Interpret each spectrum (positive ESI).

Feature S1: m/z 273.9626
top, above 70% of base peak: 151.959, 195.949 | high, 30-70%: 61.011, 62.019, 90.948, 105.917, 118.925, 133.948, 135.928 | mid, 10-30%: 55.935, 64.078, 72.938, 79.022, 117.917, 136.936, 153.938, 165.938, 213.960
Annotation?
Likely inorganic or metal-containing ion. (p = 0.80). Retention time: 65 s.

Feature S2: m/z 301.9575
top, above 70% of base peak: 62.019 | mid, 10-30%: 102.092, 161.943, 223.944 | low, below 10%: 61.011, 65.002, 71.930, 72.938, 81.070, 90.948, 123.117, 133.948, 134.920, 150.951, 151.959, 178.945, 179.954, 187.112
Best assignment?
Likely inorganic or metal-containing ion. (p = 0.80). Retention time: 65 s.

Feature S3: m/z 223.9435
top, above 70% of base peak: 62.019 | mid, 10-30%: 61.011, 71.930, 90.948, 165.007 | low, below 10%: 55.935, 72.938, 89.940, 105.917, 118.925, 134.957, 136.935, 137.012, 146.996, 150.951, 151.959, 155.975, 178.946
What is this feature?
Likely inorganic or metal-containing ion. (p = 0.80). Retention time: 65 s.

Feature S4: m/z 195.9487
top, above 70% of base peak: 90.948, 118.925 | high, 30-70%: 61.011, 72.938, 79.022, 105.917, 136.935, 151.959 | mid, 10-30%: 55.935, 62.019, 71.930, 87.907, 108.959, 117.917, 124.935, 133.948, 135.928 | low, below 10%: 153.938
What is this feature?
Likely inorganic or metal-containing ion. (p = 0.80). Retention time: 66 s.

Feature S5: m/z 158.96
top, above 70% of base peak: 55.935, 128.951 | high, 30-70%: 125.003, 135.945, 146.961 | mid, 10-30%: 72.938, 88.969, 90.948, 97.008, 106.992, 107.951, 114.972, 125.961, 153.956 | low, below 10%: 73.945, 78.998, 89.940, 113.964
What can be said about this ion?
Likely inorganic or metal-containing ion. (p = 0.80). Retention time: 67 s.

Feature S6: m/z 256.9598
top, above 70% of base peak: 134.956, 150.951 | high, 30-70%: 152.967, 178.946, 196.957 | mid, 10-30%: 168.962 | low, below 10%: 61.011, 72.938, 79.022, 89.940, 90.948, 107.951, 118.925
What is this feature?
Likely inorganic or metal-containing ion. (p = 0.80). Retention time: 68 s.

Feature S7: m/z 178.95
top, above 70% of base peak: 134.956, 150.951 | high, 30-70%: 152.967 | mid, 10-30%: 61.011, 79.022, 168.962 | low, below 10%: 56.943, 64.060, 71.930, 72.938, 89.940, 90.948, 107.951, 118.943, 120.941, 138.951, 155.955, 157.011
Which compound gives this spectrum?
Likely inorganic or metal-containing ion. (p = 0.80). Retention time: 68 s.

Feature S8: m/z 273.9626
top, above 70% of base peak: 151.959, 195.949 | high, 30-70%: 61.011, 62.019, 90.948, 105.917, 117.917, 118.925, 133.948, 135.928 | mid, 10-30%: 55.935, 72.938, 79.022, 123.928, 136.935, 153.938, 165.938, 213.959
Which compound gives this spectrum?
Likely inorganic or metal-containing ion. (p = 0.80). Retention time: 68 s.

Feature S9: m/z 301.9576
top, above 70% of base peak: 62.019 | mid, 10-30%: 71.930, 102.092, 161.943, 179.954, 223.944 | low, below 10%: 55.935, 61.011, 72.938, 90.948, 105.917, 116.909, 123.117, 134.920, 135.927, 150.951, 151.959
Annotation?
Likely inorganic or metal-containing ion. (p = 0.80). Retention time: 69 s.

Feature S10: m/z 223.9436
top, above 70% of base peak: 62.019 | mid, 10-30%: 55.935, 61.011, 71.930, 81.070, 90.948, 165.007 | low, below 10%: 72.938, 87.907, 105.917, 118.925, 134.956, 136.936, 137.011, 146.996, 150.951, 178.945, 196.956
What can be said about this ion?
Likely inorganic or metal-containing ion. (p = 0.80). Retention time: 69 s.

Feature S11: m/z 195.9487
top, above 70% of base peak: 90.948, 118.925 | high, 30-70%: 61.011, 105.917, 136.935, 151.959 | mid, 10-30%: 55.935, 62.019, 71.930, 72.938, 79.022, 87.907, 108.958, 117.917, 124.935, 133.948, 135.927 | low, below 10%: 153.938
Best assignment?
Likely inorganic or metal-containing ion. (p = 0.80). Retention time: 69 s.

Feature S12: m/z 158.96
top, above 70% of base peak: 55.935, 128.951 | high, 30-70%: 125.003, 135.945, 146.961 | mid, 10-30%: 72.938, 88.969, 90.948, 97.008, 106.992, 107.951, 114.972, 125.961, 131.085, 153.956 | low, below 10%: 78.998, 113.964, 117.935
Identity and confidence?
Likely inorganic or metal-containing ion. (p = 0.80). Retention time: 71 s.

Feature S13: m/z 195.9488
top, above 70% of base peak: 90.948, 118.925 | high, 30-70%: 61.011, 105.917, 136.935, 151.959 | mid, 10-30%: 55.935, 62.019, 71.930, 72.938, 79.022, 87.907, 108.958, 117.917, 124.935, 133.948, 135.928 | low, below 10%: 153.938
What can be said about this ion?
Likely inorganic or metal-containing ion. (p = 0.80). Retention time: 73 s.

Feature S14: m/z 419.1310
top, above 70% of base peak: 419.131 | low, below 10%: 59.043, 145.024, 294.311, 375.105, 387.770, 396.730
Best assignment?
Formula: undetermined. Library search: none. Retention time: 73 s.

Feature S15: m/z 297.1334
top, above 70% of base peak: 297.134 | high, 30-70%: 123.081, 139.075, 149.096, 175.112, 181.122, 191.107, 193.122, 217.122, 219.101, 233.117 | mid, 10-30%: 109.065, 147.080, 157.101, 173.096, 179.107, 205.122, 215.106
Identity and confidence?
Low-mass fragments fit 157.101 C12H13+, 149.096 C10H13O+, 123.081 C8H11O+, 109.065 C7H9O+. Formula: undetermined. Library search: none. Retention time: 74 s.

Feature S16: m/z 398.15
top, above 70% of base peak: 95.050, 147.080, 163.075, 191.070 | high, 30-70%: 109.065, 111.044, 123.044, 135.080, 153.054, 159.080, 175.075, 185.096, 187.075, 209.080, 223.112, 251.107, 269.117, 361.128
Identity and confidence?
Low-mass fragments fit 153.054 C8H9O3+, 135.080 C9H11O+, 123.044 C7H7O2+, 111.044 C6H7O2+, 109.065 C7H9O+, 95.050 C6H7O+. Formula: undetermined. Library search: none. Retention time: 74 s.

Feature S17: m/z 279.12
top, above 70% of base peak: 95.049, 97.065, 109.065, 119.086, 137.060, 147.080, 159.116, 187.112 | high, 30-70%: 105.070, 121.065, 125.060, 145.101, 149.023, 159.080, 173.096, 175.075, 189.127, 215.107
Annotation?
Low-mass fragments fit 125.060 C7H9O2+, 121.065 C8H9O+, 119.086 C9H11+, 109.065 C7H9O+, 105.070 C8H9+, 97.065 C6H9O+, 95.049 C6H7O+. Formula: undetermined. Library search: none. Retention time: 74 s.

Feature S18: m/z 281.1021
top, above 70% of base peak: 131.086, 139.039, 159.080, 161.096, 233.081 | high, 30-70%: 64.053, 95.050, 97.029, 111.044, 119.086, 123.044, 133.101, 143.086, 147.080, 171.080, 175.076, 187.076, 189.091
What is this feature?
Low-mass fragments fit 143.086 C11H11+, 139.039 C7H7O3+, 131.086 C10H11+, 123.044 C7H7O2+, 119.086 C9H11+, 111.044 C6H7O2+, 97.029 C5H5O2+, 95.050 C6H7O+. Formula: undetermined. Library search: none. Retention time: 75 s.

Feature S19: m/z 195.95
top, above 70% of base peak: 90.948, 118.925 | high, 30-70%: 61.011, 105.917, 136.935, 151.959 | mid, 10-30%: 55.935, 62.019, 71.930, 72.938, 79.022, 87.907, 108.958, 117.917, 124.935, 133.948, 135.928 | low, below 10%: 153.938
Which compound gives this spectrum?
Likely inorganic or metal-containing ion. (p = 0.80). Retention time: 77 s.

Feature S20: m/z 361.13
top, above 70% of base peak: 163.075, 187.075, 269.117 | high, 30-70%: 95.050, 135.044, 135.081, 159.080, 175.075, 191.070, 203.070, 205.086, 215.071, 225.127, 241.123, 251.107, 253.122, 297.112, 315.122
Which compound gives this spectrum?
Low-mass fragments fit 135.081 C9H11O+, 95.050 C6H7O+. Formula: undetermined. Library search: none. Retention time: 80 s.

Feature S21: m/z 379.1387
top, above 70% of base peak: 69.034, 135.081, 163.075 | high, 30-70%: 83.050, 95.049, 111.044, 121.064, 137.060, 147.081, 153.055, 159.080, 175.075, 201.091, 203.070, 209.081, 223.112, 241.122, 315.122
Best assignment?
Low-mass fragments fit 153.055 C8H9O3+, 135.081 C9H11O+, 111.044 C6H7O2+, 95.049 C6H7O+, 83.050 C5H7O+. Formula: undetermined. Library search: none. Retention time: 83 s.

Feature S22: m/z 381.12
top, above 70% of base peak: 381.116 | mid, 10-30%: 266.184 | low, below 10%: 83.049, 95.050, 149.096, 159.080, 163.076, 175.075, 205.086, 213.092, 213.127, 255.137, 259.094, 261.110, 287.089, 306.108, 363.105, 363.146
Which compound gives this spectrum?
Low-mass fragments fit 149.096 C10H13O+, 95.050 C6H7O+, 83.049 C5H7O+. Formula: undetermined. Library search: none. Retention time: 84 s.

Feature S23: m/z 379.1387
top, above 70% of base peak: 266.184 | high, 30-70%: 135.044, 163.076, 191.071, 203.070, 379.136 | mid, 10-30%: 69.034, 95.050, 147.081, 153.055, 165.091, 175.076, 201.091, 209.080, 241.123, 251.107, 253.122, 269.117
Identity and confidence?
Low-mass fragments fit 153.055 C8H9O3+, 95.050 C6H7O+, 69.034 C4H5O+. Formula: undetermined. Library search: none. Retention time: 86 s.

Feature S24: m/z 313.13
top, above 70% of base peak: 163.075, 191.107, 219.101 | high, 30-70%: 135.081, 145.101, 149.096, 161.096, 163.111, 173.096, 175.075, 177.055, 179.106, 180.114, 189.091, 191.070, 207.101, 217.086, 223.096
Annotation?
Low-mass fragments fit 163.111 C11H15O+, 149.096 C10H13O+, 135.081 C9H11O+. Formula: undetermined. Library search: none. Retention time: 86 s.

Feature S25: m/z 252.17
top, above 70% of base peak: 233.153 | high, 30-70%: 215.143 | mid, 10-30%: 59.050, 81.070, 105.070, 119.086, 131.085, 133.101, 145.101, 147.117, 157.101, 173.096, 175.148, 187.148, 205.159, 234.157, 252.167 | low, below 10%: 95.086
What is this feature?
Low-mass fragments fit 147.117 C11H15+, 131.085 C10H11+, 119.086 C9H11+, 105.070 C8H9+, 95.086 C7H11+, 81.070 C6H9+. Formula: undetermined. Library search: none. Retention time: 86 s.

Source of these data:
Organism or sample type: Euphorbiaceae
Mass spectrometer: Q-Exactive Plus
Preparation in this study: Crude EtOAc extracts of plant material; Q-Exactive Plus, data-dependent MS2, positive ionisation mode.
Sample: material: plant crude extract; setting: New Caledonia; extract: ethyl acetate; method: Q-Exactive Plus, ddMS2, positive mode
Study: New Caledonian Euphorbiaceae part1
